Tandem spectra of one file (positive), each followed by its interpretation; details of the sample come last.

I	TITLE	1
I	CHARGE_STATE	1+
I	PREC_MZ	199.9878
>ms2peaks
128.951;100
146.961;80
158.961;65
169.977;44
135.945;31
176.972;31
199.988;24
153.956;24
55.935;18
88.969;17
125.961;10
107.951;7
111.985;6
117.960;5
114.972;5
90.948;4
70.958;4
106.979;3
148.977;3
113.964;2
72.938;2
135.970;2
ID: Reads as inorganic or metal-containing ion. Retention 7.9 min.

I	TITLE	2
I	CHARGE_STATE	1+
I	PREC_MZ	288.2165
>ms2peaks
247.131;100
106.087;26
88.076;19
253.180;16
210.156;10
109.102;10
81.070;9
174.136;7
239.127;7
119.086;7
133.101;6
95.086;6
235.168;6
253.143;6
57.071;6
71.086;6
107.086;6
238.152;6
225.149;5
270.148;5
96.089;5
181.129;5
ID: Fragments: 253.180 C15H25O3+, 119.086 C9H11+, 109.102 C8H13+, 106.087 C4H12NO2+, 88.076 C4H10NO+, 81.070 C6H9+. Ion formula probably C15H30NO4+. Retention 7.9 min.

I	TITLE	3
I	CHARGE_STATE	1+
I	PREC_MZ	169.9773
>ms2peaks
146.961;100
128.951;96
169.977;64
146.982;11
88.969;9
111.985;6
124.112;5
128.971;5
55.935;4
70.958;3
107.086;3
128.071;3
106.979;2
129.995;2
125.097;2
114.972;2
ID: Reads as inorganic or metal-containing ion. Retention 7.7 min.

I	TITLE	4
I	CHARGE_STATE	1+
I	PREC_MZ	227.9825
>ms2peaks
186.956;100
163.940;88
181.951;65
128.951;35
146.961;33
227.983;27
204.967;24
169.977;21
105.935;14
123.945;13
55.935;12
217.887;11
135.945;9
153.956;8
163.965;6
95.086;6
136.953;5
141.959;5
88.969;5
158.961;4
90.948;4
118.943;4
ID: Reads as inorganic or metal-containing ion. Retention 7.9 min.

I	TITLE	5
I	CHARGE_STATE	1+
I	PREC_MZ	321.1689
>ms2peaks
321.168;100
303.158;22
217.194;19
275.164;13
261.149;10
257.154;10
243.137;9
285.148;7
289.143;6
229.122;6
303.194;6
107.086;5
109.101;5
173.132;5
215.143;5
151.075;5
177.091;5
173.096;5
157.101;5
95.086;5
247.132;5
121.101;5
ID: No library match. No formula scored well. Losses from the precursor: H2O to 303.158, CH2O2 to 275.164, C2H4O2 to 261.149, CH2O2 + H2O to 257.154. Low-mass fragments fit 157.101 C12H13+, 109.101 C8H13+, 107.086 C8H11+. Retention 7.6 min.

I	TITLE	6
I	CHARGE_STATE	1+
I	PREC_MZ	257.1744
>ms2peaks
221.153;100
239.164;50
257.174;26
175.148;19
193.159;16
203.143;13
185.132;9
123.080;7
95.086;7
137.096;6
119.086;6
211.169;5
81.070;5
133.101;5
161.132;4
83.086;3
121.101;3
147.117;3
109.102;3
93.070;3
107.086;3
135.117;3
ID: Assigned ions: 239.164 C14H23O3+, 221.153 C14H21O2+, 203.143 C14H19O+, 193.159 C13H21O+, 185.132 C14H17+, 175.148 C13H19+. Ion C14H25O4+, likely [M+H]+ of C14H24O4; structure open. Class: Fatty Acyls. Retention 7.9 min.

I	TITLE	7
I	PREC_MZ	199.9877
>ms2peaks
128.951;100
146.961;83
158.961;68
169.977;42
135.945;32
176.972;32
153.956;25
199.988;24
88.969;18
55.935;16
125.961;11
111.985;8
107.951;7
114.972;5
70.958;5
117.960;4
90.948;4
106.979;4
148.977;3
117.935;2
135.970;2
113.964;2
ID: Reads as inorganic or metal-containing ion. Retention 8.0 min.

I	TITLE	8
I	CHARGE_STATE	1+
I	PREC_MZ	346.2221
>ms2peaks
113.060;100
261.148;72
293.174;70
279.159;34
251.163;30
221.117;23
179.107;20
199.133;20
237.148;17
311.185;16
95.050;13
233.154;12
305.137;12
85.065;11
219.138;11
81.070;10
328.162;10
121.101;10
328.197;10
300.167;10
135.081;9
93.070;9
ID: Assigned ions: 293.174 C17H25O4+, 279.159 C16H23O4+, 261.148 C16H21O3+, 199.133 C11H19O3+, 179.107 C11H15O2+, 113.060 C6H9O2+. Ion C17H32NO6+, likely [M+NH4]+ of C17H28O6; structure open. Retention 7.8 min.

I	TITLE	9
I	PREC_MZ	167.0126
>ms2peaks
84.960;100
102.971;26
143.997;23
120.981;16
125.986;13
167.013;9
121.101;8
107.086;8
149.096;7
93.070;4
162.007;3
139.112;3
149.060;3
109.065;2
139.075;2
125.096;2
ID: Reads as inorganic or metal-containing ion. Retention 7.5 min.

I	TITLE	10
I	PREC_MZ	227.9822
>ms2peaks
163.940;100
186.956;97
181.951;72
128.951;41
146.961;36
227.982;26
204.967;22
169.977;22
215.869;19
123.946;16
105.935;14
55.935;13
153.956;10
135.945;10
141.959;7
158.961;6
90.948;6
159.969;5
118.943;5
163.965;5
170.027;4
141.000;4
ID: Reads as inorganic or metal-containing ion. Retention 7.5 min.

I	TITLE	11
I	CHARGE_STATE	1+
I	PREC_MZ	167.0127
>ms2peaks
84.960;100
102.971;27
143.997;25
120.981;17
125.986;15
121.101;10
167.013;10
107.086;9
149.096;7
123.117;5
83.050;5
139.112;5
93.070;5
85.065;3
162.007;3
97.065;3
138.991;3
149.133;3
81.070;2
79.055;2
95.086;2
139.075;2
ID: Reads as inorganic or metal-containing ion. Retention 7.7 min.

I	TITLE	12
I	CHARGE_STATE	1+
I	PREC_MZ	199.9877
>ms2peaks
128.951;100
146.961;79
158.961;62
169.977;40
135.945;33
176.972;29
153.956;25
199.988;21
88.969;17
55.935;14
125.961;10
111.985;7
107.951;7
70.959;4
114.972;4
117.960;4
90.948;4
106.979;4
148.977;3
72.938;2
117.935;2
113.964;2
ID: Reads as inorganic or metal-containing ion. Retention 7.7 min.

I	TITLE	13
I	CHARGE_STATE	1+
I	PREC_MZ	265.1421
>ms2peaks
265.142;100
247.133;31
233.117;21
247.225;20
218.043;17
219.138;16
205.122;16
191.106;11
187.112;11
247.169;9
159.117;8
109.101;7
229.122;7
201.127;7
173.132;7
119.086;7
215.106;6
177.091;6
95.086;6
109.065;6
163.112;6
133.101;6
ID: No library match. No formula scored well. Losses from the precursor: H2O to 247.133, CH4O to 233.117, CH2O2 to 219.138, C2H4O2 to 205.122. Low-mass fragments fit 173.132 C13H17+, 159.117 C12H15+, 109.101 C8H13+. Retention 7.6 min.

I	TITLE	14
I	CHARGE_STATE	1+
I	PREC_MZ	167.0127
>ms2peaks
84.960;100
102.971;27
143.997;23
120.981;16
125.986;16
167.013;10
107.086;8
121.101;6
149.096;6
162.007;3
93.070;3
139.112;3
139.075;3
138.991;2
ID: Reads as inorganic or metal-containing ion. Retention 8.0 min.

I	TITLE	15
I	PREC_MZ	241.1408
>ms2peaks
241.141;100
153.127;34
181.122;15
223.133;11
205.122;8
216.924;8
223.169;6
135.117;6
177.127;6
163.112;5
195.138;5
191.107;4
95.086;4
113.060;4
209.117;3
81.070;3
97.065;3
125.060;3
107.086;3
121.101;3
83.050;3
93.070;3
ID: Tentatively 2-(2-hydroxyethoxy)ethyl heptanoate, CCCCCCC(=O)OCCOCCO (C11H22O4, [M+Na]+). Class: Fatty Acyls. Another ion of the same compound would help confirm this. Retention 7.6 min.

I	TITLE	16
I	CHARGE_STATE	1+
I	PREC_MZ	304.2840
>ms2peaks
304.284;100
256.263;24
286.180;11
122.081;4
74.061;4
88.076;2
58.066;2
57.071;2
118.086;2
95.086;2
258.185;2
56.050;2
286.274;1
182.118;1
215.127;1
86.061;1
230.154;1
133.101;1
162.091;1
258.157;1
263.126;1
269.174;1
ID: Assigned ions: 256.263 C16H34NO+, 122.081 C4H12NO3+, 74.061 C3H8NO+. Ion formula probably C17H38NO3+. Retention 7.6 min.

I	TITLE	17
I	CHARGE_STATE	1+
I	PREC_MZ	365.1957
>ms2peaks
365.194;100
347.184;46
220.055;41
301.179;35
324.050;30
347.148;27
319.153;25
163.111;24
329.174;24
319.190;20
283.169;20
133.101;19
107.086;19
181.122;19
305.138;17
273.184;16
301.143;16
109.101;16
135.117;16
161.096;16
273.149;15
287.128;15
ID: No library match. No formula scored well. Losses from the precursor: 2 H2O to 329.174, CH2O2 to 319.190. Low-mass fragments fit 133.101 C10H13+, 109.101 C8H13+, 107.086 C8H11+. Retention 7.5 min.

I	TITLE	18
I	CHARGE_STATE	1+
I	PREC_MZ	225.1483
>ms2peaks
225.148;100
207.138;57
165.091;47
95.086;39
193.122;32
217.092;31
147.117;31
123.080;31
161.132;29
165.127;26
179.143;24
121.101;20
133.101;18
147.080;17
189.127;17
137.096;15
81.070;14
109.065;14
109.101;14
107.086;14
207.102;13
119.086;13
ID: Fragments: 207.138 C13H19O2+, 165.091 C10H13O2+, 95.086 C7H11+. Ion C13H21O3+, likely [M+H]+ of C13H20O3; structure open. Retention 7.6 min.

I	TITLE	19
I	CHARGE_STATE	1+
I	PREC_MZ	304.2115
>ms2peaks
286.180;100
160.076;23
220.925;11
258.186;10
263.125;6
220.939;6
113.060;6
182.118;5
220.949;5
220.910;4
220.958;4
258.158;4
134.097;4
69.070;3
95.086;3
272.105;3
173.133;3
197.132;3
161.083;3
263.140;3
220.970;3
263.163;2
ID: Composition C15H30NO5+; not identified further. This scan alone may not settle the call. Retention 7.8 min.

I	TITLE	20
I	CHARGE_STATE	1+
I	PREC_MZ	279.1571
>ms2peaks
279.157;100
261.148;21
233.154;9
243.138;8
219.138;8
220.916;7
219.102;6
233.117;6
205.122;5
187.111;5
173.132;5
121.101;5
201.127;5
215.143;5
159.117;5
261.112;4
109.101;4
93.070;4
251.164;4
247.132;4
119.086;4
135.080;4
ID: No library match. Candidate ion formulas, none certain: C10H24N4O3P+ (81% of fragment height). Losses from the precursor: H2O to 261.148, 2 H2O to 243.138, C2H6O to 233.117, CH2O2 + H2O to 215.143. Low-mass fragments fit 173.132 C13H17+, 121.101 C9H13+, 109.101 C8H13+. Retention 7.6 min.

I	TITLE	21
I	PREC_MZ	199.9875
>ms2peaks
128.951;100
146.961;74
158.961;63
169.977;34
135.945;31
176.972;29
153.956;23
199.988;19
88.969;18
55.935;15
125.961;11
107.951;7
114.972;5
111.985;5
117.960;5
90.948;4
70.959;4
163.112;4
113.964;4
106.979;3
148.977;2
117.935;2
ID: Reads as inorganic or metal-containing ion. Retention 7.5 min.

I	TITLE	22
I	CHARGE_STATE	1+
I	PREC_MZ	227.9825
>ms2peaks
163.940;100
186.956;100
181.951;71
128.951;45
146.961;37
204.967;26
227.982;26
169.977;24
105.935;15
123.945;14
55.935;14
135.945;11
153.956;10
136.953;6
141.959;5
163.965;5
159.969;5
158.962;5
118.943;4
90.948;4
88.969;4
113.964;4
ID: Reads as inorganic or metal-containing ion. Retention 7.7 min.

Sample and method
Species named by the depositors: Synechococcus and Environmental
Instrument: Q-Exactive HF
Preparation in this study: DOM extracted on PPL solid phase; LC-MS/MS on Q-Exactive HF in positive mode, data-dependent MS2.
Sample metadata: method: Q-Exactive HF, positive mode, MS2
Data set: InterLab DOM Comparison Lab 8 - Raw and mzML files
Tags: InterLab DOM Samples
